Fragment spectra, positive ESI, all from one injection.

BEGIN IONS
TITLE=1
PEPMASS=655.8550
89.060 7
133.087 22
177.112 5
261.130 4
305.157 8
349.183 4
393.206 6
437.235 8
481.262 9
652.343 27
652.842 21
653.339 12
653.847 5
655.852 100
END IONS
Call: Small ions: 133.087 C6H13O3+, 89.060 C4H9O2+. Often a marker: 133.087 (polyethylene glycol unit), 89.060 (polyethylene glycol unit); isomers are possible. RT 3.9 min.

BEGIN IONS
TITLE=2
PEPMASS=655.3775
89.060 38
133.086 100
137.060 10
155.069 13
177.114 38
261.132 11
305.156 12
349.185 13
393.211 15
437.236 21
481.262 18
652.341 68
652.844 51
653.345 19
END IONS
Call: Small ions: 137.060 C8H9O2+, 133.086 C6H13O3+, 89.060 C4H9O2+. Often a marker: 133.086 (polyethylene glycol unit), 89.060 (polyethylene glycol unit); isomers are possible. RT 3.9 min.

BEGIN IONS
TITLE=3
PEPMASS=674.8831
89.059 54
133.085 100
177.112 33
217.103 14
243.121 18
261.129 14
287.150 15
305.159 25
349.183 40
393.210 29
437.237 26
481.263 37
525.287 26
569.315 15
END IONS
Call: Small ions: 89.059 C4H9O2+. Often a marker: 89.059 (polyethylene glycol unit); isomers are possible. RT 3.9 min.

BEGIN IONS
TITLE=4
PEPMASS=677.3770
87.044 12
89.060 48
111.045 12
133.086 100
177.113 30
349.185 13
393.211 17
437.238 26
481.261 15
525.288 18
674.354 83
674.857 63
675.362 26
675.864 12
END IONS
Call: Small ions: 111.045 C6H7O2+, 89.060 C4H9O2+, 87.044 C4H7O2+. Often a marker: 89.060 (polyethylene glycol unit); isomers are possible. RT 3.9 min.

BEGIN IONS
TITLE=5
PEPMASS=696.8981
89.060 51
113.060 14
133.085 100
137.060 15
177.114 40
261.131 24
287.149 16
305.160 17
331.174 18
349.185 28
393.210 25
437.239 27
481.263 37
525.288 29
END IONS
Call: Small ions: 113.060 C6H9O2+, 89.060 C4H9O2+. Often a marker: 89.060 (polyethylene glycol unit); isomers are possible. RT 3.9 min.

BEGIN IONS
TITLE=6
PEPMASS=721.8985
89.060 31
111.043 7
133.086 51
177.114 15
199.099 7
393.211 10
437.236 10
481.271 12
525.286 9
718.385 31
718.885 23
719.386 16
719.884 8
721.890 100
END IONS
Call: Small ions: 133.086 C6H13O3+, 89.060 C4H9O2+. Often a marker: 133.086 (polyethylene glycol unit), 89.060 (polyethylene glycol unit); isomers are possible. RT 4.0 min.

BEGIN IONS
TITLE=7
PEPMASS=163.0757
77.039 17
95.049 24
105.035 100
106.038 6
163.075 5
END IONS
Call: Composition C10H11O2+; not identified further. May be an in-source fragment. Some main peaks are unassigned, so the spectrum may be mixed. RT 4.5 min.

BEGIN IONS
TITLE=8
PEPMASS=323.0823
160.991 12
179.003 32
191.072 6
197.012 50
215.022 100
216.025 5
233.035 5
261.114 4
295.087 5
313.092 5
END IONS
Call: Reads as metal adduct ion. (p = 0.58). RT 4.6 min.

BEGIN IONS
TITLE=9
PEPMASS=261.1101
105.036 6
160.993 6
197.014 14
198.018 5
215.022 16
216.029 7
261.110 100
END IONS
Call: Composition C13H18NaO4+; not identified further. This ion alone may not settle the call. RT 4.6 min.

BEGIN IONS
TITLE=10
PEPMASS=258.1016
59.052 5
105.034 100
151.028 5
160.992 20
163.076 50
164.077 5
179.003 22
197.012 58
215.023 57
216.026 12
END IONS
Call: Reads as calcium adduct ion (CaC10H20NO4+). (p = 0.52). RT 4.6 min.

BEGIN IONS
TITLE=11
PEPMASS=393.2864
209.129 4 C11H17N2O2+ (loss of C10H20N2O)
292.203 8 C16H26N3O2+ (loss of C5H11NO)
293.188 6
302.187 13 C19H26O3+•
376.261 100 C21H34N3O3+ (loss of NH3)
377.264 25
END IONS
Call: [M+NH4]+ of C21H33N3O3; best candidate, uncertain: CC(C)(C)C(=O)Nc1cc(NC(=O)C(C)(C)C)cc(NC(=O)C(C)(C)C)c1. Likely class: Benzene and substituted derivatives. (p = 0.67). RT 5.6 min.
Chance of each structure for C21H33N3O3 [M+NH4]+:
  CC(C)(C)C(=O)Nc1cc(NC(=O)C(C)(C)C)cc(NC(=O)C(C)(C)C)c1, p=0.67
  N-[3,5-bis(2-methylbutanoylamino)phenyl]-2-methylbutanamide, CCC(C)C(=O)Nc1cc(NC(=O)C(C)CC)cc(NC(=O)C(C)CC)c1, p=0.05
  none of these, p=0.28

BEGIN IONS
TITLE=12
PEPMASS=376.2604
125.071 2 C6H9N2O+
208.145 5 C11H18N3O+ (loss of C10H16O2)
209.129 17 C11H17N2O2+ (loss of C10H17NO)
210.130 2
218.129 7 C12H16N3O+ (loss of C9H18O2)
219.114 2
275.176 9 C16H23N2O2+ (loss of C5H11NO)
292.203 29 C16H26N3O2+ (loss of C5H8O)
293.189 15
294.191 3
302.187 28 C17H24N3O2+ (loss of C4H10O)
303.190 5
358.250 3 C21H32N3O2+ (loss of H2O)
376.260 100 C21H34N3O3+ (precursor)
END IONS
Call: Likely CC(C)(C)C(=O)Nc1cc(NC(=O)C(C)(C)C)cc(NC(=O)C(C)(C)C)c1 (C21H33N3O3, [M+H]+). (p = 0.71). RT 5.6 min.
Chance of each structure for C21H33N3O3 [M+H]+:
  CC(C)(C)C(=O)Nc1cc(NC(=O)C(C)(C)C)cc(NC(=O)C(C)(C)C)c1, p=0.71
  none of these, p=0.29

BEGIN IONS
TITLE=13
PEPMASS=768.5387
376.260 57 C21H34N3O3+
377.263 13
394.272 5
398.242 100
399.245 6
END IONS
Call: [2M+NH4]+ of C21H33N3O3; best candidate, uncertain: CC(C)(C)C(=O)Nc1cc(NC(=O)C(C)(C)C)cc(NC(=O)C(C)(C)C)c1. This ion alone may not settle the call. (p = 0.64). RT 5.6 min.

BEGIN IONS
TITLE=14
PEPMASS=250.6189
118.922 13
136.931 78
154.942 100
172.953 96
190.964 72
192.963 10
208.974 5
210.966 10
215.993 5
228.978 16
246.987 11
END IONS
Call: Reads as inorganic or metal-containing ion. (p = 0.65). RT 5.9 min.

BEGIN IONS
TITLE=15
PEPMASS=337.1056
87.045 14 C4H7O2+
89.061 3
101.097 7
103.049 3
103.076 62 C5H11O2+
104.078 5
105.034 3 C7H5O+
119.069 7
149.059 3 C9H9O2+ (loss of C9H9NaO3)
175.132 9
197.013 3
215.023 7
267.058 4
337.105 100 C18H18NaO5+ (precursor)
END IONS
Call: [M+Na]+ of C18H18O5; best candidate, uncertain: Diethylene glycol dibenzoate, O=C(OCCOCCOC(=O)c1ccccc1)c1ccccc1. This scan alone may not settle the call. (p = 0.69). RT 6.0 min.
Chance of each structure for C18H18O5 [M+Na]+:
  Diethylene glycol dibenzoate, O=C(OCCOCCOC(=O)c1ccccc1)c1ccccc1, p=0.69
  none of these, p=0.31

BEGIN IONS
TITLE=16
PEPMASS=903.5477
216.064 5
280.264 5 C18H34NO+
311.259 84 C19H35O3+
312.263 17
391.224 6
434.267 23
435.270 6
452.278 100
453.279 24
454.283 5
462.262 8
END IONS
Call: Ion formula probably C42H85N2O14P2+. Likely class: Glycerophospholipids. (p = 0.82). RT 6.1 min.

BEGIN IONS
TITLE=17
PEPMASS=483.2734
98.985 7
135.116 4
155.010 10 C3H8O5P+
173.022 7
237.222 7 C16H29O+
247.057 4 C6H16O8P+
311.260 100 C19H35O3+ (loss of C3H9O6P)
312.263 20
END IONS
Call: A weak lead: LPG 16:1, C22H43O9P, [M+H]+. (p = 0.52). RT 6.2 min.

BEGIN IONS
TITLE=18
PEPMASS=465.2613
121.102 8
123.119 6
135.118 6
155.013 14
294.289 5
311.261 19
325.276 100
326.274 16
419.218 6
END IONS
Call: Composition C22H42O8P+; not identified further. This ion alone may not settle the call. RT 6.2 min.

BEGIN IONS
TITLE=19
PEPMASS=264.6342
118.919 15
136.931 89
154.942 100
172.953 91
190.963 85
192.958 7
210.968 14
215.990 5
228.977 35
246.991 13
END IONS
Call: Reads as inorganic or metal-containing ion. (p = 0.80). RT 6.5 min.

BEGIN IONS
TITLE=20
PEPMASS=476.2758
195.004 12
228.980 6
308.945 12
313.275 43 C19H37O3+ (loss of C2H7NNaO4P)
314.279 10
339.291 9
364.974 8
415.222 10 C19H37NaO6P+ (loss of C2H7NO)
433.234 100 C19H39NaO7P+ (loss of C2H5N)
434.238 22
449.199 23
450.200 7
467.212 14
476.274 6 C21H44NNaO7P+ (precursor)
END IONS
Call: A weak lead: LPE 16:0, C21H44NO7P, [M+Na]+. (p = 0.58). RT 6.5 min.

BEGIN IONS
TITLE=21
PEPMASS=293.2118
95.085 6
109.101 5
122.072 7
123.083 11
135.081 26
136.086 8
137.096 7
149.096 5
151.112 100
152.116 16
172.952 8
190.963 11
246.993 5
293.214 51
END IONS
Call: Ranked ion formulas (unconfirmed): C18H29O3+, score 0.92. Assuming C18H29O3+: assigned ions: 151.112 C10H15O+, 149.096 C10H13O+, 137.096 C9H13O+, 135.081 C9H11O+, 109.101 C8H13+, 95.085 C7H11+. RT 6.9 min.

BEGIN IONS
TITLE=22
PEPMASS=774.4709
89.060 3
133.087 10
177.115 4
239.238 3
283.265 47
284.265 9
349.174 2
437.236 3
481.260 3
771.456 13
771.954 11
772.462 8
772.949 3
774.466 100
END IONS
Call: Small ions: 133.087 C6H13O3+, 89.060 C4H9O2+. Often a marker: 133.087 (polyethylene glycol unit); isomers are possible. RT 7.5 min.

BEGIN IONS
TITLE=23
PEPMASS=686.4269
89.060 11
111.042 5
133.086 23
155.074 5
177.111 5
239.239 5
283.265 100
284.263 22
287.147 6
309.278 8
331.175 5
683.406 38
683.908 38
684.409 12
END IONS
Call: Small ions: 133.086 C6H13O3+, 89.060 C4H9O2+. Often a marker: 133.086 (polyethylene glycol unit); isomers are possible. RT 7.5 min.

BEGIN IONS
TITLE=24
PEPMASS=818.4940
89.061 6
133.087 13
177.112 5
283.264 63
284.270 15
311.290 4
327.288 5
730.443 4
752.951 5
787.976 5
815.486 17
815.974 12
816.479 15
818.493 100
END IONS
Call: Small ions: 133.087 C6H13O3+, 89.061 C4H9O2+. Often a marker: 133.087 (polyethylene glycol unit); isomers are possible. RT 7.5 min.

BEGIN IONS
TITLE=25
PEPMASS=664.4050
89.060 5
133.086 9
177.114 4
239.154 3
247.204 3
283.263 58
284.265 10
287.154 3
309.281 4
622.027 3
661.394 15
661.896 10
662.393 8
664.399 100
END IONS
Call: Small ions: 133.086 C6H13O3+, 89.060 C4H9O2+. RT 7.6 min.

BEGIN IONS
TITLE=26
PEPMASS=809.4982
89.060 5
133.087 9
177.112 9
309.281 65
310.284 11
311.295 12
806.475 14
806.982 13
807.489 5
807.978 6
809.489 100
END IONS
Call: Small ions: 133.087 C6H13O3+, 89.060 C4H9O2+. RT 7.7 min.

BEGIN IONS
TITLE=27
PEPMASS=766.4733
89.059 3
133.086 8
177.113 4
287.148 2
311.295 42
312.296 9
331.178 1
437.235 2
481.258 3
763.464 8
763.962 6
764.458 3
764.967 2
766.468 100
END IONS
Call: Small ions: 133.086 C6H13O3+, 89.059 C4H9O2+. Often a marker: 133.086 (polyethylene glycol unit); isomers are possible. RT 8.1 min.

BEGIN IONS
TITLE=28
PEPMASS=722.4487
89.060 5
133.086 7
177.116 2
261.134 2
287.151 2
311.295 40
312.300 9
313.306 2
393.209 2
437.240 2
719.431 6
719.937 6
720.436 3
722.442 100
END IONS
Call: Small ions: 133.086 C6H13O3+, 89.060 C4H9O2+. Often a marker: 133.086 (polyethylene glycol unit); isomers are possible. RT 8.1 min.

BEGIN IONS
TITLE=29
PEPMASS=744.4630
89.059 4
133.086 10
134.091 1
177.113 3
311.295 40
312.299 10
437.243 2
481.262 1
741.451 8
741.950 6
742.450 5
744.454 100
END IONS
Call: Small ions: 133.086 C6H13O3+, 89.059 C4H9O2+. Often a marker: 133.086 (polyethylene glycol unit); isomers are possible. RT 8.1 min.

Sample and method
Sample origin: Leptospira
MS platform: maXis
Study design: Three Leptospira strains were grown in two media, a minimal medium and a medium with vitamin B12, to compare their metabolite profiles. Blanks and standard mixes were run alongside the cultures.
Strain: Paris
Method: C18 LC-MS/MS positive mode, maXis
Medium: minimal medium
Project: Leptospira-media-test
Keywords: Leptospira media
Accession: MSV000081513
